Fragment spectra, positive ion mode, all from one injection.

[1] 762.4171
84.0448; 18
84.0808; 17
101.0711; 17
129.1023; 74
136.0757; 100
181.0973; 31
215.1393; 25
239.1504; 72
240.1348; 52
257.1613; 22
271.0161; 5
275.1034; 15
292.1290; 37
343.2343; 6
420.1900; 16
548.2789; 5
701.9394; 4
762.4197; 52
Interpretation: Fragments with one fitting formula: 136.0757 C8H10NO+, 129.1023 C6H13N2O+, 101.0711 C4H9N2O+, 84.0808 C5H10N+, 84.0448 C4H6NO+. Retention time: 40 s.

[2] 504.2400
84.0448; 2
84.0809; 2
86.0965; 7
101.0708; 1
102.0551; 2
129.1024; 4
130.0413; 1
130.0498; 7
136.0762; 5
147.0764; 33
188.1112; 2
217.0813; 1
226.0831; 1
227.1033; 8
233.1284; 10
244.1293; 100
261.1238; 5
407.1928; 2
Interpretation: Formula candidates: C18H38N3O13+ (score 0.53, explains 92%). Under C18H38N3O13+: main product ions: 261.1238 C14H17N2O3+, 244.1293 C10H18N3O4+, 233.1284 C13H17N2O2+, 227.1033 C10H15N2O4+, 147.0764 C5H11N2O3+, 136.0762 C8H10NO+, 130.0498 C5H8NO3+, 129.1024 C6H13N2O+, 86.0965 C5H12N+. Retention time: 51 s.

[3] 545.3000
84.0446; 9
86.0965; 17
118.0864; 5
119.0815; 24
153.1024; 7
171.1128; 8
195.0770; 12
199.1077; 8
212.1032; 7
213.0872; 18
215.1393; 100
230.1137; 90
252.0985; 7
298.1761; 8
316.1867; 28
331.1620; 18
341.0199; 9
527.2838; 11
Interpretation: Fragments with one fitting formula: 171.1128 C8H15N2O2+, 153.1024 C8H13N2O+, 119.0815 C4H11N2O2+, 118.0864 C5H12NO2+, 86.0965 C5H12N+, 84.0446 C4H6NO+. Formula candidates: C25H45N4O7S+ (score 0.12, explains 92%). Retention time: 68 s.

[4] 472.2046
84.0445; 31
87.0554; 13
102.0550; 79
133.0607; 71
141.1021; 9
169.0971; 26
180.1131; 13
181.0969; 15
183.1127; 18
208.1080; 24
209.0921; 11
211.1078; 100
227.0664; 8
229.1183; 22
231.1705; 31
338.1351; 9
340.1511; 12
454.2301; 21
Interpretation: Likely formula C19H29N5O9 ([M+H]+, ion C19H30N5O9+). Estimated probability 0.78. Retention time: 75 s.
Annotated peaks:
  m/z 84.0445 C4H6NO+
  m/z 87.0554 C3H7N2O+
  m/z 102.0550 C4H8NO2+
  m/z 133.0607 C4H9N2O3+
  m/z 141.1021 C7H13N2O+
  m/z 169.0971 C8H13N2O2+
  m/z 180.1131 C9H14N3O+
  m/z 181.0969 C9H13N2O2+
  m/z 183.1127 C9H15N2O2+
  m/z 208.1080 C10H14N3O2+
  m/z 209.0921 C10H13N2O3+
  m/z 211.1078 C10H15N2O3+
  m/z 227.0664 C9H11N2O5+
  m/z 229.1183 C10H17N2O4+
  m/z 231.1705 C11H23N2O3+
  m/z 338.1351 C15H20N3O6+ (loss of C4H10N2O3)
  m/z 340.1511 C15H22N3O6+ (loss of C4H8N2O3)

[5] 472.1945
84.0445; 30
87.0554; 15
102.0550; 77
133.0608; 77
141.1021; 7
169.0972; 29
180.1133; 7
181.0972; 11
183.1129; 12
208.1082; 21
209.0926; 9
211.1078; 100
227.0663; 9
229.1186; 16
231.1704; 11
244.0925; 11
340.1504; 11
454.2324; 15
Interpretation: Fragments with one fitting formula: 169.0972 C8H13N2O2+, 141.1021 C7H13N2O+, 102.0550 C4H8NO2+, 87.0554 C3H7N2O+, 84.0445 C4H6NO+. Retention time: 80 s.

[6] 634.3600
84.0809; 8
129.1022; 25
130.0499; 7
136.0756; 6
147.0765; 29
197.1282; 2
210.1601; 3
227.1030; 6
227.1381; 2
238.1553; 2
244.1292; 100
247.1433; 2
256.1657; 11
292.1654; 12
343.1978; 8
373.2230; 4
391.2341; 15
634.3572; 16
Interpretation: Fragments with one fitting formula: 147.0765 C5H11N2O3+, 136.0756 C8H10NO+, 130.0499 C5H8NO3+, 129.1022 C6H13N2O+, 84.0809 C5H10N+. Retention time: 97 s.

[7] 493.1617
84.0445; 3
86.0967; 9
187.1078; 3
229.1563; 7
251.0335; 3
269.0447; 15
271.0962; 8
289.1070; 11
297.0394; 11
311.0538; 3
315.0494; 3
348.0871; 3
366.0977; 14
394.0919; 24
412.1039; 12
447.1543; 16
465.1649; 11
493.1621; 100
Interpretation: Formula candidates: C26H25N2O8+ (score 0.55, explains 89%). Under C26H25N2O8+: peaks explained: 465.1649 C25H25N2O7+, 447.1543 C25H23N2O6+, 412.1039 C21H18NO8+, 394.0919 C21H16NO7+, 366.0977 C20H16NO6+, 348.0871 C20H14NO5+, 315.0494 C16H11O7+, 297.0394 C16H9O6+, 289.1070 C16H17O5+, 271.0962 C16H15O4+, 269.0447 C15H9O5+, 187.1078 C8H15N2O3+, 86.0967 C5H12N+, 84.0445 C4H6NO+. Retention time: 104 s.

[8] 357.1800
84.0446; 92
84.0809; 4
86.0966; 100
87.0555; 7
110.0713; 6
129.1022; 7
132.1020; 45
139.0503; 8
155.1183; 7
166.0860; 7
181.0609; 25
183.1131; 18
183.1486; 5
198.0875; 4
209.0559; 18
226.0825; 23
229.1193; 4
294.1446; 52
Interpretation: Fragments with one fitting formula: 155.1183 C8H15N2O+, 139.0503 C6H7N2O2+, 132.1020 C6H14NO2+, 129.1022 C6H13N2O+, 110.0713 C5H8N3+, 87.0555 C3H7N2O+, 86.0966 C5H12N+, 84.0446 C4H6NO+. Retention time: 108 s.

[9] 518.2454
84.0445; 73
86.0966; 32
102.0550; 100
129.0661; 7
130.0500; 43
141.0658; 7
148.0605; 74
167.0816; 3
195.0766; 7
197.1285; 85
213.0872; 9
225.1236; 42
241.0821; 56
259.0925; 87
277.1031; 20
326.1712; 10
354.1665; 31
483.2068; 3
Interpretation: Likely formula C21H32N4O10 ([M+NH4]+, ion C21H36N5O10+). Estimated probability 0.89. Retention time: 115 s.
Annotated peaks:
  m/z 84.0445 C4H6NO+
  m/z 86.0966 C5H12N+
  m/z 102.0550 C4H8NO2+
  m/z 129.0661 C5H9N2O2+
  m/z 130.0500 C5H8NO3+
  m/z 141.0658 C6H9N2O2+
  m/z 148.0605 C5H10NO4+
  m/z 195.0766 C9H11N2O3+
  m/z 197.1285 C10H17N2O2+
  m/z 213.0872 C9H13N2O4+
  m/z 225.1236 C11H17N2O3+
  m/z 241.0821 C10H13N2O5+
  m/z 259.0925 C10H15N2O6+
  m/z 277.1031 C10H17N2O7+
  m/z 326.1712 C15H24N3O5+ (loss of C6H12N2O5)
  m/z 354.1665 C16H24N3O6+ (loss of C5H12N2O4)
Candidates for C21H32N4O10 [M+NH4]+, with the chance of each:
  CC(C)CC(NC(=O)C1CCC(=O)N1)C(=O)NC(CCC(=O)O)C(=O)NC(CCC(=O)O)C(=O)O (in silico): 0.13
  CCC(C)C(NC(=O)C1CCC(=O)N1)C(=O)NC(CCC(=O)O)C(=O)NC(CCC(=O)O)C(=O)O (in silico): 0.07
  other: 0.80

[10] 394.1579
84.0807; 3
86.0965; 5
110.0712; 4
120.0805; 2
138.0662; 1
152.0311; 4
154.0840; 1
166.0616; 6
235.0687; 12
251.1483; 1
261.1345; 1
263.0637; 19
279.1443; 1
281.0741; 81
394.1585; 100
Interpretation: Likely formula C16H25N3O7 ([M+Na]+, ion C16H25N3NaO7+). Estimated probability 0.83. Retention time: 122 s.
Annotated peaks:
  m/z 86.0965 C5H12N+
  m/z 110.0712 C5H8N3+
  m/z 166.0616 C7H8N3O2+
  m/z 235.0687 C9H12N2NaO4+ (loss of C7H13NO3)
  m/z 263.0637 C10H12N2NaO5+ (loss of C6H13NO2)
  m/z 281.0741 C10H14N2NaO6+ (loss of C6H11NO)
  m/z 394.1585 precursor

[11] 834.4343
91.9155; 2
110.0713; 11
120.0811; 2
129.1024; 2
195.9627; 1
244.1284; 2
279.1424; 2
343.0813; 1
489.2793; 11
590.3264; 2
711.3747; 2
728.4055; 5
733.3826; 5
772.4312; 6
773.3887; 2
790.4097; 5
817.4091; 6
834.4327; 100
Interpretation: Likely formula C36H61N9O12 ([M+Na]+, ion C36H61N9NaO12+). This ion alone may not settle the call. Estimated probability 0.77. Retention time: 126 s.
Annotated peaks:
  m/z 110.0713 C5H8N3+
  m/z 120.0811 C8H10N+
  m/z 129.1024 C6H13N2O+
  m/z 711.3747 C30H54N7NaO11+•
  m/z 772.4312 C35H59N9NaO9+ (loss of CH2O3)
  m/z 817.4091 C36H58N8NaO12+ (loss of NH3)
  m/z 834.4327 precursor

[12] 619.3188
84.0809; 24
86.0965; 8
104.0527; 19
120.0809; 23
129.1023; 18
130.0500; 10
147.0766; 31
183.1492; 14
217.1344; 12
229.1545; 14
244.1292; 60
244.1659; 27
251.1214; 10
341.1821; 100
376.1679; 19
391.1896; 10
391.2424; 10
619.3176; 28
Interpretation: Fragments with one fitting formula: 147.0766 C5H11N2O3+, 130.0500 C5H8NO3+, 129.1023 C6H13N2O+, 120.0809 C8H10N+, 86.0965 C5H12N+, 84.0809 C5H10N+. Retention time: 128 s.

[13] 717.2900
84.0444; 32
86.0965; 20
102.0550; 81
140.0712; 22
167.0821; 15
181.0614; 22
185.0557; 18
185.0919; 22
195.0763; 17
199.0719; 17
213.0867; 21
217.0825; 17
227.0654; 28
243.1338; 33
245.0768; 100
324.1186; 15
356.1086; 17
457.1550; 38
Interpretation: Fragments with one fitting formula: 167.0821 C8H11N2O2+, 140.0712 C7H10NO2+, 102.0550 C4H8NO2+, 86.0965 C5H12N+, 84.0444 C4H6NO+. Retention time: 130 s.

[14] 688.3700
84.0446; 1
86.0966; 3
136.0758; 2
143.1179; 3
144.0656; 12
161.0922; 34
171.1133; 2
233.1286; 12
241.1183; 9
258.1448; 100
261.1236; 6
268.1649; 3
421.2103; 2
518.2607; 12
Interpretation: Fragments with one fitting formula: 161.0922 C6H13N2O3+, 144.0656 C6H10NO3+. Retention time: 131 s.

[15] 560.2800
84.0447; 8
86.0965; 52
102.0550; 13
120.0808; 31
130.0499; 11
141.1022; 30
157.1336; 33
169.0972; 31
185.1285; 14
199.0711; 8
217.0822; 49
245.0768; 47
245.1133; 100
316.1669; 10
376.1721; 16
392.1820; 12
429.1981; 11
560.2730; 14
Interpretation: Fragments with one fitting formula: 169.0972 C8H13N2O2+, 157.1336 C8H17N2O+, 141.1022 C7H13N2O+, 130.0499 C5H8NO3+, 120.0808 C8H10N+, 102.0550 C4H8NO2+, 86.0965 C5H12N+, 84.0447 C4H6NO+. Retention time: 133 s.

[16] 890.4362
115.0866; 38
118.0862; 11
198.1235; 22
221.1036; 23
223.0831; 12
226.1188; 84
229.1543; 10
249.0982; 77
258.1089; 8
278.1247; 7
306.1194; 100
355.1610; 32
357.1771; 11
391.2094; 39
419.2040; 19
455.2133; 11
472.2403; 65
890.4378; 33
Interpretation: Fragments with one fitting formula: 118.0862 C5H12NO2+, 115.0866 C5H11N2O+. Retention time: 135 s.

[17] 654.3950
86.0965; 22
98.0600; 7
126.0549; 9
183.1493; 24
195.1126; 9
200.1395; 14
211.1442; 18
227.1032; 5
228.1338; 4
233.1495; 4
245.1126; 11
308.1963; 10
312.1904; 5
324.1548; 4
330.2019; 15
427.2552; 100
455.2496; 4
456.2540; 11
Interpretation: Fragments with one fitting formula: 126.0549 C6H8NO2+, 98.0600 C5H8NO+, 86.0965 C5H12N+. Retention time: 141 s.

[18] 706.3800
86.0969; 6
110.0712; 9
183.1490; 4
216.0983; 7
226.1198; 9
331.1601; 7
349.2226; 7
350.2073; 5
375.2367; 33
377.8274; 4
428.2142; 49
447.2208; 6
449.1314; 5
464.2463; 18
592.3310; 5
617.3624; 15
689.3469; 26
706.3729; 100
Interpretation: Fragments with one fitting formula: 110.0712 C5H8N3+, 86.0969 C5H12N+. Retention time: 143 s.

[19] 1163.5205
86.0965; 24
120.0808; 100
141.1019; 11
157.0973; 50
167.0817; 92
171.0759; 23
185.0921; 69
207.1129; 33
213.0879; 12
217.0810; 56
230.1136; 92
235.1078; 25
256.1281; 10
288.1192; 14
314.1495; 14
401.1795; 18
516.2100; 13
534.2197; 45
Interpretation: Fragments with one fitting formula: 171.0759 C7H11N2O3+, 167.0817 C8H11N2O2+, 157.0973 C7H13N2O2+, 120.0808 C8H10N+, 86.0965 C5H12N+. Retention time: 148 s.

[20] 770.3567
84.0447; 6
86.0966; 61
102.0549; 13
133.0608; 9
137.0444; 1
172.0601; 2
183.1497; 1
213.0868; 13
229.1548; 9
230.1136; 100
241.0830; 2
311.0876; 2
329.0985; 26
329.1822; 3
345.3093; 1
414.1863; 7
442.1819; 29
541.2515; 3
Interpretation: Likely formula C33H51N7O14 ([M+H]+, ion C33H52N7O14+). Likely class: Carboxylic acids and derivatives. Estimated probability 0.77. Retention time: 152 s.
Annotated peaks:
  m/z 84.0447 C4H6NO+
  m/z 86.0966 C5H12N+
  m/z 102.0549 C4H8NO2+
  m/z 133.0608 C4H9N2O3+
  m/z 213.0868 C9H13N2O4+
  m/z 229.1548 C11H21N2O3+
  m/z 230.1136 C9H16N3O4+

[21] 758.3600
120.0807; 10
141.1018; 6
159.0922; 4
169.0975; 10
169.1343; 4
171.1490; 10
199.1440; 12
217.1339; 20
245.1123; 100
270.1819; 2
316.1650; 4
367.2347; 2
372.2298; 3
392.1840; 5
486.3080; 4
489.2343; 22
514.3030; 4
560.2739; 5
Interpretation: Fragments with one fitting formula: 171.1490 C9H19N2O+, 169.0975 C8H13N2O2+, 120.0807 C8H10N+. Retention time: 152 s.

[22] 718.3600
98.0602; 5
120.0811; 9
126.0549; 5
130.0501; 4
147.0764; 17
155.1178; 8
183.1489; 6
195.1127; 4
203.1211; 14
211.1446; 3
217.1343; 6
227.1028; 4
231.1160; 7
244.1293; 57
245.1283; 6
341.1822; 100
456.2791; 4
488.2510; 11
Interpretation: [M+H]+ of C34H51N7O8S; a weak lead is CSCCC(NC(=O)C(N)C(C)C)C(=O)NC(Cc1ccccc1)C(=O)N1CCCC1C(=O)N1CCCC1C(=O)NC(CCC(N)=O)C(=O)O or something close to it. Likely class: Polypeptides. Estimated probability 0.55. Retention time: 160 s.
Annotated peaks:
  m/z 98.0602 C5H8NO+
  m/z 120.0811 C8H10N+
  m/z 126.0549 C6H8NO2+
  m/z 130.0501 C5H8NO3+
  m/z 147.0764 C5H11N2O3+
  m/z 155.1178 C8H15N2O+
  m/z 183.1489 C10H19N2O+
  m/z 195.1127 C10H15N2O2+
  m/z 203.1211 C9H19N2OS+
  m/z 217.1343 C13H17N2O+
  m/z 227.1028 C10H15N2O4+
  m/z 244.1293 C10H18N3O4+
  m/z 245.1283 C14H17N2O2+
  m/z 341.1822 C15H25N4O5+
Candidates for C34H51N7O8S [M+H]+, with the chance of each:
  CSCCC(NC(=O)C(N)C(C)C)C(=O)NC(Cc1ccccc1)C(=O)N1CCCC1C(=O)N1CCCC1C(=O)NC(CCC(N)=O)C(=O)O: 0.55
  other: 0.45

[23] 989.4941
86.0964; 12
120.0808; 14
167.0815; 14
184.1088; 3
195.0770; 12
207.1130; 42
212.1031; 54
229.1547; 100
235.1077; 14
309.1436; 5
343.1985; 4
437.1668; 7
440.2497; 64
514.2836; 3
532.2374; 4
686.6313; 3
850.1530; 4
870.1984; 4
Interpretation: Ion formula probably C45H69N10O15+. A better scan would help confirm this. Estimated probability 0.79. Retention time: 170 s.
Annotated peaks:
  m/z 86.0964 C5H12N+
  m/z 120.0808 C8H10N+
  m/z 167.0815 C8H11N2O2+
  m/z 195.0770 C9H11N2O3+
  m/z 207.1130 C11H15N2O2+
  m/z 212.1031 C9H14N3O3+
  m/z 229.1547 C11H21N2O3+
  m/z 235.1077 C12H15N2O3+
  m/z 309.1436 C15H21N2O5+

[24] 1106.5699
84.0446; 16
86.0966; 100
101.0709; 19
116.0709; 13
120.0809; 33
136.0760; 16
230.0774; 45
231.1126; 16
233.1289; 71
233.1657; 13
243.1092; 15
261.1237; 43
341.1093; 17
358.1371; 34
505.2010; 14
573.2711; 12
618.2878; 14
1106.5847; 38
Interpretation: Ion formula probably C53H77N12O14+. What was isolated is the M+1 isotope of that ion. Estimated probability 0.61. Retention time: 180 s.

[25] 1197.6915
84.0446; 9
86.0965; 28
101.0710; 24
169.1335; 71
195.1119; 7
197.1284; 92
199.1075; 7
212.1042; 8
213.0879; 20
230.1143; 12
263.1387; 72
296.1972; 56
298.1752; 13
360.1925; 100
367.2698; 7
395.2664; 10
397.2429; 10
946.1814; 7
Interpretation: Fragments with one fitting formula: 169.1335 C9H17N2O+, 101.0710 C4H9N2O+, 86.0965 C5H12N+, 84.0446 C4H6NO+. Retention time: 187 s.

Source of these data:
Organism: Bacillus subtilis
MS platform: Q Exactive
Study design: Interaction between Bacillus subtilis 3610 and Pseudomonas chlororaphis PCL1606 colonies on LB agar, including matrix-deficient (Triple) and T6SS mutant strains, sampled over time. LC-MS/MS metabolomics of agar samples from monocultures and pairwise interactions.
Medium: LB agar
Time: 24 h
Genotype: wild type
Title: Pseud Bac timecourse 2
Accession: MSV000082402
